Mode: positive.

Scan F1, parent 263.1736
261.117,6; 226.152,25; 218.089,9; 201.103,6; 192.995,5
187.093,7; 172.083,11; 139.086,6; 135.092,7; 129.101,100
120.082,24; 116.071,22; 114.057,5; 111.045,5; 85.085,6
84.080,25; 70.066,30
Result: Fragments with one fitting formula: 139.086 C7H11N2O+, 116.071 C5H10NO2+, 84.080 C5H10N+. Possible markers: 84.080 (lysine or pipecolate immonium). Formula: undetermined. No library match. It comes off at 3.1 min.

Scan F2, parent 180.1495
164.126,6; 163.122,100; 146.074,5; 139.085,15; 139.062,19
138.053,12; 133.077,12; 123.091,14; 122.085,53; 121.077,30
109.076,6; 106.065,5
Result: Tentative composition C10H18N3+. The call may need more than this one scan. It comes off at 0.9 min.
Peak formulas, by exact mass: 163.122: C10H15N2+ loss of NH3 | 121.077: C7H9N2+ loss of C3H9N | 109.076: C6H9N2+ loss of C4H9N | 106.065: C7H8N+ loss of C3H10N2

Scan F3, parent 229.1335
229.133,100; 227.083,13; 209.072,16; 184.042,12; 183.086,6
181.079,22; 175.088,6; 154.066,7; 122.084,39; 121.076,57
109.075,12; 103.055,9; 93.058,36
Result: C14H17N2O+; most likely C14H16N2O as [M+H]+. No structure assigned. It comes off at 3.2 min.
Peak formulas, by exact mass: 229.133: precursor | 154.066: C11H8N+ loss of C3H9NO | 122.084: C7H10N2+• | 121.076: C7H9N2+ loss of C7H8O | 109.075: C6H9N2+ loss of C8H8O | 103.055: C8H7+ loss of C6H10N2O | 93.058: C6H7N+•

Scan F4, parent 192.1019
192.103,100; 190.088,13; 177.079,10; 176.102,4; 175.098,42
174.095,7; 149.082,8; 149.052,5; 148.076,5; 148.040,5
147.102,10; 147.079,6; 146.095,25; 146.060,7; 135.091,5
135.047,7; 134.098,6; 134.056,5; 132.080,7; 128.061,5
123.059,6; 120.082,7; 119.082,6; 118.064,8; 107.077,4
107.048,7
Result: Ion formula C11H14NO2+; adduct and structure open. It comes off at 0.8 min.

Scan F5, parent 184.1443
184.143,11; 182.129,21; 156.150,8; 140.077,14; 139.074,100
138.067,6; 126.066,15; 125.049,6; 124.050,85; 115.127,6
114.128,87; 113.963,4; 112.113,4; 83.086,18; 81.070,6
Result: Fragments with one fitting formula: 126.066 C5H8N3O+, 114.128 C7H16N+, 83.086 C6H11+, 81.070 C6H9+. Formula: undetermined. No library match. It comes off at 3.1 min.

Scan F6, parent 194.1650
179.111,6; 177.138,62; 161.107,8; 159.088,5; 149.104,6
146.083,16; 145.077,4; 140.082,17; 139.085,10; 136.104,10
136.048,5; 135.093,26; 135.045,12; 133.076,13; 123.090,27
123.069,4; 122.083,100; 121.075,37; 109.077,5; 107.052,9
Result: Tentative composition C11H20N3+. The call may need more than this one scan. It comes off at 1.6 min.

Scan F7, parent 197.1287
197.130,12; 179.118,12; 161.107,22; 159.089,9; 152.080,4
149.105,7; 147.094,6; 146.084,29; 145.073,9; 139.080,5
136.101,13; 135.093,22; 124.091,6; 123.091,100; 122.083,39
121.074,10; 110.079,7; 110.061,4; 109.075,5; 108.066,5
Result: C10H17N2O2+; most likely C10H16N2O2 as [M+H]+. No structure assigned. A better scan would help confirm this. It comes off at 1.3 min.
Peak formulas, by exact mass: 197.130: precursor | 179.118: C10H15N2O+ loss of H2O | 161.107: C10H13N2+ loss of 2 H2O | 146.084: C9H10N2+• | 123.091: C7H11N2+ loss of C3H6O2 | 122.083: C7H10N2+• | 109.075: C6H9N2+ loss of C4H8O2

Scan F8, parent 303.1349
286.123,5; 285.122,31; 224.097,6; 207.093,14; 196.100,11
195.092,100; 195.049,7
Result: Tentatively Aspergillspin B, OCC(O)C(O)CC(O)c1nccc2c1[nH]c1ccccc12 (C16H18N2O4, [M+H]+). It comes off at 2.5 min.
Chance of each structure for C16H18N2O4 [M+H]+: 0.62 Aspergillspin B, OCC(O)C(O)CC(O)c1nccc2c1[nH]c1ccccc12 | 0.38 something else
Peak formulas, by exact mass: 285.122: C16H17N2O3+ loss of H2O | 196.100: C13H12N2+• | 195.092: C13H11N2+ loss of C3H8O4

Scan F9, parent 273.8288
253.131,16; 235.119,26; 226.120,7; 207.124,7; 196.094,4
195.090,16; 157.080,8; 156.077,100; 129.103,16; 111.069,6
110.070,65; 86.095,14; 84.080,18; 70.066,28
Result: Formula: undetermined. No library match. It comes off at 2.9 min.

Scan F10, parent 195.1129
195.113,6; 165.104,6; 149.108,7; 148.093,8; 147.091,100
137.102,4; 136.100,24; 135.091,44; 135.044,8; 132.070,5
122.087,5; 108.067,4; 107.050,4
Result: C10H15N2O2+; most likely C10H14N2O2 as [M+H]+. No structure assigned. It comes off at 2.2 min.
Peak formulas, by exact mass: 195.113: precursor | 149.108: C9H13N2+ loss of CH2O2 | 147.091: C9H11N2+ loss of CH4O2 | 136.100: C8H12N2+• | 135.091: C8H11N2+ loss of C2H4O2 | 135.044: C8H7O2+ loss of C2H8N2 | 107.050: C7H7O+ loss of C3H8N2O

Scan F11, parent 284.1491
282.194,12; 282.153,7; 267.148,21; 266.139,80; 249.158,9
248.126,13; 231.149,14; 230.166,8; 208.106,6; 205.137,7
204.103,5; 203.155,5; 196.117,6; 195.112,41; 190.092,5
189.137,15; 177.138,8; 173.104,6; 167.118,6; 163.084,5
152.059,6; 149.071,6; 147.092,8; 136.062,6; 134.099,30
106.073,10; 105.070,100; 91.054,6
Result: C14H22NO5+; most likely C14H21NO5 as [M+H]+. No structure assigned. It comes off at 0.7 min.
Peak formulas, by exact mass: 266.139: C14H20NO4+ loss of H2O | 105.070: C8H9+ loss of C6H13NO5 | 91.054: C7H7+ loss of C7H15NO5

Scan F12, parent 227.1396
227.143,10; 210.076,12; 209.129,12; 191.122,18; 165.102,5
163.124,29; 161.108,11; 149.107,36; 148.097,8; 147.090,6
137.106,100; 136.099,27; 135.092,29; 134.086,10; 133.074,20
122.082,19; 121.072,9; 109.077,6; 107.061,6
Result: Precursor loses H2O to 209.129, CH2O2 + H2O to 163.124. Fragments with one fitting formula: 165.102 C9H13N2O+, 149.107 C9H13N2+, 148.097 C6H14NO3+. Formula: undetermined. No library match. It comes off at 1.4 min.

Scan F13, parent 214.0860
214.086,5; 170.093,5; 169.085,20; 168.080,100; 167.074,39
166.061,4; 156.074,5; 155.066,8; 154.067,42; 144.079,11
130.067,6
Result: Ion formula C13H12NO2+; adduct and structure open. A better scan would help confirm this. It comes off at 2.0 min.
Peak formulas, by exact mass: 214.086: precursor | 168.080: C12H10N+ loss of CH2O2 | 167.074: C12H9N+•

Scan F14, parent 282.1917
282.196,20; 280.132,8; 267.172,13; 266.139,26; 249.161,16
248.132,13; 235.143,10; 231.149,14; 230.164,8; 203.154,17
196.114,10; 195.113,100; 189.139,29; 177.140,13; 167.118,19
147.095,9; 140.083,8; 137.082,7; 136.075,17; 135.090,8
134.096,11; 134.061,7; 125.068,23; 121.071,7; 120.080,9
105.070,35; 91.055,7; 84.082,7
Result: Fragments with one fitting formula: 137.082 C6H9N4+, 120.080 C8H10N+. Formula: undetermined. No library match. It comes off at 0.7 min.

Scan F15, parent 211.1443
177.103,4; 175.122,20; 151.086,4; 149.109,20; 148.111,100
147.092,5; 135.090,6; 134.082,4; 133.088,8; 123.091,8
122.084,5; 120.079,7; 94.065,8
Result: C11H19N2O2+; most likely C11H18N2O2 as [M+H]+. No structure assigned. It comes off at 1.0 min.
Peak formulas, by exact mass: 177.103: C10H13N2O+ loss of CH6O | 175.122: C11H15N2+ loss of 2 H2O | 151.086: C8H11N2O+ loss of C3H8O | 148.111: C10H14N+ loss of CH5NO2 | 147.092: C9H11N2+ loss of C2H8O2 | 123.091: C7H11N2+ loss of C4H8O2 | 94.065: C6H8N+ loss of C5H11NO2

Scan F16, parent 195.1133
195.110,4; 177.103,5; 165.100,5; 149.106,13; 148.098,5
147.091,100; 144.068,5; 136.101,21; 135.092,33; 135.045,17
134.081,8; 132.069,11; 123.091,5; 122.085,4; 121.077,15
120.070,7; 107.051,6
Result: Precursor loses C2H4O2 to 135.092. Formula: undetermined. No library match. It comes off at 2.9 min.

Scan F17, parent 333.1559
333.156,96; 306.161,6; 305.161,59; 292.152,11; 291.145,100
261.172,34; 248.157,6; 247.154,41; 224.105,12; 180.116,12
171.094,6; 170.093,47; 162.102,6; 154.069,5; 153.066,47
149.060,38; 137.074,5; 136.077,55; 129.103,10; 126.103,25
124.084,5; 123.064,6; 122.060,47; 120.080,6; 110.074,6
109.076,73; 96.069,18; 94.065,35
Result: [M+H]+ of C16H20N4O4; a weak lead is Glutaminyl-tryptophan, NC(=O)CCC(N)C(=O)NC(Cc1c[nH]c2ccccc12)C(=O)O or something close to it. Class: Carboxylic acids and derivatives. A better scan would help confirm this. It comes off at 1.6 min.
Chance of each structure for C16H20N4O4 [M+H]+: 0.57 Glutaminyl-tryptophan, NC(=O)CCC(N)C(=O)NC(Cc1c[nH]c2ccccc12)C(=O)O | 0.04 NC(=O)C(N)CCC(=O)NC(Cc1c[nH]c2ccccc12)C(=O)O | 0.39 something else
Peak formulas, by exact mass: 333.156: precursor | 305.161: C15H21N4O3+ loss of CO | 292.152: C14H20N4O3+• | 291.145: C14H19N4O3+ loss of C2H2O | 261.172: C14H21N4O+ loss of C2O3 | 224.105: C13H12N4+• | 170.093: C7H12N3O2+ loss of C9H9NO2 | 162.102: C9H12N3+ loss of C7H9NO4 | 153.066: C7H9N2O2+ loss of C9H12N2O2 | 149.060: C9H9O2+ loss of C7H12N4O2 | 126.103: C6H12N3+ | 122.060: C7H8NO+ | 120.080: C8H10N+ | 109.076: C6H9N2+ | 94.065: C6H8N+

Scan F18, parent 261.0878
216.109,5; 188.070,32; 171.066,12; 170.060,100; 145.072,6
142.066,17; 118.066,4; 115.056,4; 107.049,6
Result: Tentatively O=C(O)C1Cc2c([nH]c3ccccc23)C(C(=O)O)N1 (C13H12N2O4, [M+H]+). It comes off at 1.6 min.
Chance of each structure for C13H12N2O4 [M+H]+: 0.59 O=C(O)C1Cc2c([nH]c3ccccc23)C(C(=O)O)N1 | 0.41 something else
Peak formulas, by exact mass: 188.070: C11H10NO2+ loss of C2H3NO2 | 170.060: C11H8NO+ loss of C2H5NO3 | 142.066: C10H8N+ loss of C3H5NO4 | 118.066: C8H8N+ loss of C5H5NO4 | 107.049: C7H7O+ loss of C6H6N2O3

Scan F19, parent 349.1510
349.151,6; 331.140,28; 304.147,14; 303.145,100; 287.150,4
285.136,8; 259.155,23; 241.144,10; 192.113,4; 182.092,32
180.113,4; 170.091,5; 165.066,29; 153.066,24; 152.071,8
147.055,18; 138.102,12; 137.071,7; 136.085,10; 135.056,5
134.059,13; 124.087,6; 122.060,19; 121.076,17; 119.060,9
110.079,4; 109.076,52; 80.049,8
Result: C16H21N4O5+; most likely C16H20N4O5 as [M+H]+. No structure assigned. It comes off at 0.6 min.
Peak formulas, by exact mass: 349.151: precursor | 331.140: C16H19N4O4+ loss of H2O | 303.145: C15H19N4O3+ loss of CH2O2 | 287.150: C15H19N4O2+ loss of CH2O3 | 259.155: C14H19N4O+ loss of C2H2O4 | 241.144: C14H17N4+ loss of C2H4O5 | 192.113: C10H14N3O+ loss of C6H7NO4 | 182.092: C8H12N3O2+ loss of C8H9NO3 | 180.113: C9H14N3O+ loss of C7H7NO4 | 170.091: C7H12N3O2+ loss of C9H9NO3 | 165.066: C8H9N2O2+ loss of C8H12N2O3 | 153.066: C7H9N2O2+ loss of C9H12N2O3 | 152.071: C8H10NO2+ loss of C8H11N3O3 | 147.055: C8H7N2O+ | 138.102: C7H12N3+ | 137.071: C7H9N2O+ | 135.056: C7H7N2O+ | 134.059: C8H8NO+ | 124.087: C6H10N3+ | 122.060: C7H8NO+ | 121.076: C7H9N2+ | 119.060: C7H7N2+ | 109.076: C6H9N2+ | 80.049: C5H6N+

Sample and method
Source given for the study: food metagenome
Mass spectrometer: maXis
Material: food
Method: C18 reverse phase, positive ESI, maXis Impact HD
Extract: ethanol-water
Study: GFOP - Food - Plate1-26;28
Tags: Food, Global FoodOmics, GFOP, Beverage
Accession: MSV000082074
